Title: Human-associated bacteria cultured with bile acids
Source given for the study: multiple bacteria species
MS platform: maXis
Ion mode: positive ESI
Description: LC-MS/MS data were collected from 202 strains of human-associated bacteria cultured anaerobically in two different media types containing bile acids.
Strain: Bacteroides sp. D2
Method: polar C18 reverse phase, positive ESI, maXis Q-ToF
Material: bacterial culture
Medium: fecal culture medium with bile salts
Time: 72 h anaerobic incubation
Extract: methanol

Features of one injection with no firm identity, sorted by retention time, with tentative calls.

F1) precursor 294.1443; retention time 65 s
strong (>30%): 112.0504 [C4H6N3O+] 120.0810 [C8H10N+] 130.0499 [C5H8NO3+] 152.0567
medium (5-30%): 84.0805 [C5H10N+] 97.0285 [C5H5O2+] 103.0542 [C8H7+] 110.0359 [C4H4N3O+] 121.0849 135.0308 [C7H5NO2+•] 136.0752 [C8H10NO+] 147.0775 [C5H11N2O3+] 153.0391 165.0547 [C9H9O3+]
ID: Composition C14H20N3O4+; not identified further. (p = 1.00)

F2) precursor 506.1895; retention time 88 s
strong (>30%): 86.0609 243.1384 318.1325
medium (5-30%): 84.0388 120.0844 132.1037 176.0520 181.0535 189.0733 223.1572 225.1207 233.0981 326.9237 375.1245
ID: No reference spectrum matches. No formula scored well. Fragments with one fitting formula: 86.0609 C4H8NO+.

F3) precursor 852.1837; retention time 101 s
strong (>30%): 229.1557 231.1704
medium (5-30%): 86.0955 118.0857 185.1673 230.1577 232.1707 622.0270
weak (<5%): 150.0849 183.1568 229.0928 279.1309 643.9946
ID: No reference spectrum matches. No formula scored well. Fragments with one fitting formula: 118.0857 C5H12NO2+, 86.0955 C5H12N+. Possible markers: 86.0955 (leucine or isoleucine immonium).

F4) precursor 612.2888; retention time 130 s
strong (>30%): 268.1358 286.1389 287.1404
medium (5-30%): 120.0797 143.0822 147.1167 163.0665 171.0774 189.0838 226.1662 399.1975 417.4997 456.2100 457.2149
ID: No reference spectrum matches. No formula scored well. Fragments with one fitting formula: 147.1167 C11H15+.

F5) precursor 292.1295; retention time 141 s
strong (>30%): 146.0607 [C9H8NO+] 188.0710 [C11H10NO2+]
medium (5-30%): 130.0648 [C9H8N+] 132.0806 [C9H10N+] 136.0753 [C8H10NO+] 144.0810 [C10H10N+] 159.0916 [C10H11N2+] 189.0746 205.0980 [C11H13N2O2+ (C3H5NO2 lost)]
weak (<5%): 118.0644 170.0605 [C11H8NO+]
ID: Tentatively NC(CO)C(=O)NC(Cc1c[nH]c2ccccc12)C(=O)O or a related isomer (C14H17N3O4, [M+H]+). (p = 0.68).
Chance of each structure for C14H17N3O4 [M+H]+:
NC(CO)C(=O)NC(Cc1c[nH]c2ccccc12)C(=O)O: 68%
something else: 32%

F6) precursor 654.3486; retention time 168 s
strong (>30%): 136.0752 [C8H10NO+] 229.1569 [C14H19N3+•] 230.1554 [C15H20NO+] 299.1396 [C17H19N2O3+]
medium (5-30%): 86.0963 [C5H12N+] 129.1048 130.0632 183.1497 [C10H19N2O+] 240.1401 [C16H18NO+] 300.1116 [C19H14N3O+] 300.1402 326.1727 327.1369 328.1422
ID: Best ion formula, uncertain: C34H48N5O8+. This scan alone may not settle the call. (p = 0.78).
Chance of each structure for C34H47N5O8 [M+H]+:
CC(C)CC(NC(=O)C1CCCN1C(=O)C(NC(=O)C(Cc1ccc(O)cc1)NC(=O)C(N)Cc1ccc(O)cc1)C(C)C)C(=O)O: 25%
something else: 75%

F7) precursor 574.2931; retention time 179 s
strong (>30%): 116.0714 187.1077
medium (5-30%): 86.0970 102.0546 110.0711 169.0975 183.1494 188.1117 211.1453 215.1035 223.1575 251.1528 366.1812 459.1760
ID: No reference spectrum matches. No formula scored well. Fragments with one fitting formula: 116.0714 C5H10NO2+, 102.0546 C4H8NO2+, 86.0970 C5H12N+.

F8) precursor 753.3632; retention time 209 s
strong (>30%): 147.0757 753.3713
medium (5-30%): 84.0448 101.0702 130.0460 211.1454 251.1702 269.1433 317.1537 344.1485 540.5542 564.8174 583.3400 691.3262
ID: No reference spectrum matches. No formula scored well. Fragments with one fitting formula: 147.0757 C5H11N2O3+, 101.0702 C4H9N2O+, 84.0448 C4H6NO+. Possible markers: 84.0448 (glutamate or glutamine fragment).

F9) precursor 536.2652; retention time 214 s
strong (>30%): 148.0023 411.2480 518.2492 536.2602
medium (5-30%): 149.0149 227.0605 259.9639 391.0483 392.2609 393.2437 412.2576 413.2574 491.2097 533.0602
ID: Composition C26H43NNaO7S+; not identified further.

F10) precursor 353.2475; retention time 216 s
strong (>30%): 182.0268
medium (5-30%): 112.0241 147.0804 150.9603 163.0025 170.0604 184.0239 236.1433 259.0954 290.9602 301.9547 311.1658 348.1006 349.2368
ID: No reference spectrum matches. No formula scored well.

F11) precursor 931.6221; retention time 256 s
strong (>30%): 412.2844 [C26H38NO3+] 430.2943 [C26H40NO4+]
medium (5-30%): 84.0850 116.0706 [C5H10NO2+] 252.1553 337.2520 [C24H33O+] 338.2534 355.2676 431.3042 [C29H39N2O+] 448.3143 466.3256 467.3177 [C30H43O4+] 510.2810 [C37H36NO+] 564.2432 [C28H38NO11+]
ID: Composition C52H87N2O12+; not identified further. This scan alone may not settle the call. (p = 0.95)

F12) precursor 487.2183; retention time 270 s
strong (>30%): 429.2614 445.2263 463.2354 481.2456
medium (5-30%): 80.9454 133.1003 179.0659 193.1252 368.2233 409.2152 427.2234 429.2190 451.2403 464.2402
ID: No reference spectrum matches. No formula scored well. Losses from the precursor: HCl to 451.2403.

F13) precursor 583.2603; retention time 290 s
strong (>30%): 297.1236 [C17H17N2O3+]
medium (5-30%): 105.0690 [C8H9+] 174.0309 276.8468 298.1298 299.1387 [C17H19N2O3+] 376.3948 388.8929 406.9239 413.9779 431.2748 465.2593 509.2525 558.0127
ID: Best ion formula, uncertain: C33H35N4O6+. This scan alone may not settle the call. (p = 0.72)

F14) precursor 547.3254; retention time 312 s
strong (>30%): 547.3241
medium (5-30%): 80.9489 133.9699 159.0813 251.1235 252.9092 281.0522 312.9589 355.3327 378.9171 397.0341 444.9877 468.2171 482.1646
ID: Best ion formula, uncertain: C29H48NaO8+. This ion alone may not settle the call.

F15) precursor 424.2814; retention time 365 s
strong (>30%): 252.2702 [C17H34N+]
medium (5-30%): 98.9821 130.0619 155.0107 [C3H8O5P+] 236.8734 253.2731 270.2811 [C17H36NO+] 276.1807 313.2036 315.2362 350.2436 [C17H37NO4P+ (C3H6O2 lost)] 350.9977 406.2767 418.9932
ID: Probably LPE O-15:1, C20H42NO6P, as [M+H]+. (p = 0.74)
